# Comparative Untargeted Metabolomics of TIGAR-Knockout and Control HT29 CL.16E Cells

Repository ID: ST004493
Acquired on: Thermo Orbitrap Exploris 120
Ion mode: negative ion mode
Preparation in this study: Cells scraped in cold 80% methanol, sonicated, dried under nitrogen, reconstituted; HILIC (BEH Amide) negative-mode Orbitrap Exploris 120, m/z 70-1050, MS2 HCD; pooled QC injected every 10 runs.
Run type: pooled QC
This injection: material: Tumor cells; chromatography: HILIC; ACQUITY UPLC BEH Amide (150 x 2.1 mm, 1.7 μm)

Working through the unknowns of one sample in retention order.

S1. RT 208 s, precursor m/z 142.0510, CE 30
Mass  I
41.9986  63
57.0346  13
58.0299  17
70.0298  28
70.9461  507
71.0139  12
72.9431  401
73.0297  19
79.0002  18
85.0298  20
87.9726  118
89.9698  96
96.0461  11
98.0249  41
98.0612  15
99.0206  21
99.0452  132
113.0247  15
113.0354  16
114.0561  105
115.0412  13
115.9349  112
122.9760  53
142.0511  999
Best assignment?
Ion formula probably C6H8NO3-. A better scan would help confirm this.

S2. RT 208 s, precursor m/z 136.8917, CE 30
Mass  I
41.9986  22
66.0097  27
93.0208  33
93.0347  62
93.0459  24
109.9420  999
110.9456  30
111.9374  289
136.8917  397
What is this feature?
Likely inorganic or metal-containing ion. The spectrum may be mixed.

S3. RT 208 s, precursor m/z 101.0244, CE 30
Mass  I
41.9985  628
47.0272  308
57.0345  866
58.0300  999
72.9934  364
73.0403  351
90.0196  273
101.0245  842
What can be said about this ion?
Ion formula probably C4H5O3-.

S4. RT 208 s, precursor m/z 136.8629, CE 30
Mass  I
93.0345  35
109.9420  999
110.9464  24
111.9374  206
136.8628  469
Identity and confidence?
Likely inorganic or metal-containing ion. The spectrum may be mixed.

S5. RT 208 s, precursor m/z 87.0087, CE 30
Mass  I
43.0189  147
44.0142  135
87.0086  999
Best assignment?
The ion is C3H3O3-. A better scan would help confirm this.
Annotated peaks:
  m/z 87.0086 C3H3O3- (precursor)
  m/z 43.0189 C2H3O-

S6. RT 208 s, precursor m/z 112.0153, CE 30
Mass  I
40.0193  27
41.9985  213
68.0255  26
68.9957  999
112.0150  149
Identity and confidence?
Likely formula C3H3N3O2 ([M-H]-, ion C3H2N3O2-). Some main peaks are unassigned, so the spectrum may be mixed.

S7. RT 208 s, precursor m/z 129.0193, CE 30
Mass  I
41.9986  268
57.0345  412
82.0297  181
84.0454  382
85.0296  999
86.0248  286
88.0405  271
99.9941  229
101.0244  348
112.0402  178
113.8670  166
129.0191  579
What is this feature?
The ion is C5H5O4-. The spectrum may be mixed.

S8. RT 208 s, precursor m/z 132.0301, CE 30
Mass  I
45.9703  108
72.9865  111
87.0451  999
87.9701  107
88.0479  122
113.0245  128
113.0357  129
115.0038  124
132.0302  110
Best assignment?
The ion is C4H6NO4-. Some main peaks are unassigned, so the spectrum may be mixed. The spectrum may be mixed.
